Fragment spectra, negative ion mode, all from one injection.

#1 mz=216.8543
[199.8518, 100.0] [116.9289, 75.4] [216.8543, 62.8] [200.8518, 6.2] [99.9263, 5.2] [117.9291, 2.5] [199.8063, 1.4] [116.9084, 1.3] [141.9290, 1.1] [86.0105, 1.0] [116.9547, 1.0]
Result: Likely inorganic or metal-containing ion. tR 13.5 min. CE 40.

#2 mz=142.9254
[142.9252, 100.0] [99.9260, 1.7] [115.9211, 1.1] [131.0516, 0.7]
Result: Ion formula probably C3BrN2-. A better scan would help confirm this. tR 13.5 min. CE 40.

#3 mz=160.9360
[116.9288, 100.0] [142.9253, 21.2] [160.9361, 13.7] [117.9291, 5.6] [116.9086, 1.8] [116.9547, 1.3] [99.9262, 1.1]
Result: Likely inorganic or metal-containing ion. tR 13.5 min. CE 40.

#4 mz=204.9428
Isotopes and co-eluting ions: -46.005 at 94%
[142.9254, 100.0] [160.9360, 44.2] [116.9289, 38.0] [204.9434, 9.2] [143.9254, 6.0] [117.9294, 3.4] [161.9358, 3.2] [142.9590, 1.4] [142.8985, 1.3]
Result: Likely inorganic or metal-containing ion. tR 13.5 min. CE 40.

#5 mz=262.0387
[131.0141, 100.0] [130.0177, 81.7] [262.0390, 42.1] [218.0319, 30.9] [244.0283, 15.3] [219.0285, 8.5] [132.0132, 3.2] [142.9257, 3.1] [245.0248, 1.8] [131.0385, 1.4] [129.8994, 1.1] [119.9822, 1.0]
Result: Likely metal adduct ion. tR 13.5 min. CE 40.

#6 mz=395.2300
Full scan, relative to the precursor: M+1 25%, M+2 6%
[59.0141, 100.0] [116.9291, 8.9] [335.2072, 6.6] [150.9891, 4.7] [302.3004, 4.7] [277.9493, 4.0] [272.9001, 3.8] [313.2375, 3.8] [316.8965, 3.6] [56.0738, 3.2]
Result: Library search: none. Tentative formulas, best first: C18H35O9- 0.56. Assuming C18H35O9-: fragments: 150.9891 C3H3O7-, 59.0141 C2H3O2-. tR 13.5 min. CE 40.

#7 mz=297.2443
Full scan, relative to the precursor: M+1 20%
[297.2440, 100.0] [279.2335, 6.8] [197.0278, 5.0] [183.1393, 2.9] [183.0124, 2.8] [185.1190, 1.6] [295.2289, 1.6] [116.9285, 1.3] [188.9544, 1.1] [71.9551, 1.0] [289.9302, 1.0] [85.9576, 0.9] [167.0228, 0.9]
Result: Composition C18H33O3-; not identified further. A better scan would help confirm this. tR 13.5 min. CE 40.

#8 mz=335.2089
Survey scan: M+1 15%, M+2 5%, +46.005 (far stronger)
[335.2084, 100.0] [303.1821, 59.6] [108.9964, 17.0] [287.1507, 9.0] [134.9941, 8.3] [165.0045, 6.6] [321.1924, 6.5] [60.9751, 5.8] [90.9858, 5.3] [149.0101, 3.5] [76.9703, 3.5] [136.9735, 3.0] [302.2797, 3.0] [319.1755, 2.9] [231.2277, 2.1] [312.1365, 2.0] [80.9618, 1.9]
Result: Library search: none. Tentative formulas, best first: C16H31O7- 0.72. Top candidate: [M-H]- of C16H32O7. Assuming C16H31O7-: peaks explained: 321.1924 C15H29O7-, 303.1821 C15H27O6-, 287.1507 C14H23O6-, 165.0045 C4H5O7-, 149.0101 C4H5O6-, 136.9735 C2HO7-, 134.9941 C3H3O6-. Losses from the precursor: CH4O to 303.1821. tR 13.5 min. CE 40.

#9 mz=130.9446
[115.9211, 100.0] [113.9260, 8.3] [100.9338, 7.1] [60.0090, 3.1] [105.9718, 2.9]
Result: Likely inorganic or metal-containing ion. tR 13.5 min. CE 40.

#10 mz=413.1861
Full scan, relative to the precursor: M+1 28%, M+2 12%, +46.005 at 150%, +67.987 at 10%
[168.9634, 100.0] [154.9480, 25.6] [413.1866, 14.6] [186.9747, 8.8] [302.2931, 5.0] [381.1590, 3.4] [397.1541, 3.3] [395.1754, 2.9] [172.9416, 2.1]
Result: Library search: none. Tentative formulas, best first: C17H33O9S- 0.21. tR 13.6 min. CE 40.

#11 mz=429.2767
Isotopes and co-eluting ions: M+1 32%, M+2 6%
[282.2242, 100.0] [C20H28N-] [429.2771, 88.4] [precursor] [385.2863, 48.9] [C24H37N2O2- loss of CO2] [363.9605, 14.2] [149.1367, 13.1]
Result: Ion formula probably C25H37N2O4-. tR 13.6 min. CE 40.
Candidates for C25H38N2O4 [M-H]-, with the chance of each: Cc1c(CC(=O)O)c(C)c2ccn(CCCCCCCCO)c2c1NC(=O)C(C)(C)C (in silico): 0.06 | CCCCCCCCn1ccc2c(C)c(CC(=O)O)c(C)c(NC(=O)C(C)(C)CO)c21 (in silico): 0.04 | not listed: 0.90

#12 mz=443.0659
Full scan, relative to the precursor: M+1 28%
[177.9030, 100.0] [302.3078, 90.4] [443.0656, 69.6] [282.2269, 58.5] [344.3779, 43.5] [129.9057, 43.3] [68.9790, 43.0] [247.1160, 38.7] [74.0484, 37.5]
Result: Likely inorganic or metal-containing ion. A better scan would help confirm this. tR 13.6 min. CE 40.

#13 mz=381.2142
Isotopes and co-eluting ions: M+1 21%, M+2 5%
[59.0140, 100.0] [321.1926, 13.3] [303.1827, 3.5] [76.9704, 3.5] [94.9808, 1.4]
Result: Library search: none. Tentative formulas, best first: C17H33O9- 0.87. Assuming C17H33O9-: main product ions: 321.1926 C15H29O7-, 59.0140 C2H3O2-. Losses from the precursor: C2H4O2 to 321.1926. tR 13.6 min. CE 40.

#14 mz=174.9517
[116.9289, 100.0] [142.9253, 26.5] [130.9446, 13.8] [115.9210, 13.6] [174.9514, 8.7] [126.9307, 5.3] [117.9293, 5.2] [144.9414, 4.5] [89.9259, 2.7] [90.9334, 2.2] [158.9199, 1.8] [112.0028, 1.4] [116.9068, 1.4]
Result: Likely inorganic or metal-containing ion. tR 13.6 min. CE 40.

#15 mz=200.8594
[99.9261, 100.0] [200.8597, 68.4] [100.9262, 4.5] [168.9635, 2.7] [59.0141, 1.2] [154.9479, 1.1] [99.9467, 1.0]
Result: Likely inorganic or metal-containing ion. tR 13.6 min. CE 40.

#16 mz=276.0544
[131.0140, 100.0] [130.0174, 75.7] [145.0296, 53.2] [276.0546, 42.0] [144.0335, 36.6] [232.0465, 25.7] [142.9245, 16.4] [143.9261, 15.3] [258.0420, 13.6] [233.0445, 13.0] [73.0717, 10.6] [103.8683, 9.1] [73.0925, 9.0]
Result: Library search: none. Tentative formulas, best first: C13H11ClN3O2- 0.30. tR 13.6 min. CE 40.

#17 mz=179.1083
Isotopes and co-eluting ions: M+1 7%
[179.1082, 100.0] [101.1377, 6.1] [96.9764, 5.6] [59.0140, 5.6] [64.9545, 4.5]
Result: Ion formula probably C11H15O2-. tR 13.6 min. CE 40.

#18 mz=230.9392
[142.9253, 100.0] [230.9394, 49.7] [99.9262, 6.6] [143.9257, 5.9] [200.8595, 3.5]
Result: Likely inorganic or metal-containing ion. tR 13.6 min. CE 40.

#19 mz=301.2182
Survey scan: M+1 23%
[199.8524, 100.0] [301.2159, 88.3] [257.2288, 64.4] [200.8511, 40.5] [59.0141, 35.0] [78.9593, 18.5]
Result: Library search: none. No confident formula. Losses from the precursor: CO2 to 257.2288. tR 13.6 min. CE 40.

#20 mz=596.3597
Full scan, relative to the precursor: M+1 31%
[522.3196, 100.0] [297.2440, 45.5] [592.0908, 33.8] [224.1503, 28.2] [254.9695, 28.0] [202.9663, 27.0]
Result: Ion formula probably C28H55NO10P-. A better scan would help confirm this. tR 13.6 min. CE 40.

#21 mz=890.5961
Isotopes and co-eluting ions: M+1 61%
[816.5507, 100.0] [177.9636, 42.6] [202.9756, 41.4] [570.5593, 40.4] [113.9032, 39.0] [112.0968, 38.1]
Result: Composition C50H85NO10P-; not identified further. A better scan would help confirm this. tR 13.6 min. CE 40.

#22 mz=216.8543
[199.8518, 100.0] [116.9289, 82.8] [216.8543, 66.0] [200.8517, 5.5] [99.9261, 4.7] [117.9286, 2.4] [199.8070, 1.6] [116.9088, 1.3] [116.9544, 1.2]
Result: Likely inorganic or metal-containing ion. tR 13.6 min. CE 40.

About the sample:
Organism or sample type: Mus musculus
MS platform: Thermo Q Exactive HF hybrid Orbitrap
Sample metadata: material: anterior cingulate cortex; genotype: FMR1 knockout; treatment: KO; sample source: Anterior Cingulate Cortex; chromatography: Reversed phase; Thermo Hypersil GOLD aQ (100 x 2.1mm,1.9um)
Dataset: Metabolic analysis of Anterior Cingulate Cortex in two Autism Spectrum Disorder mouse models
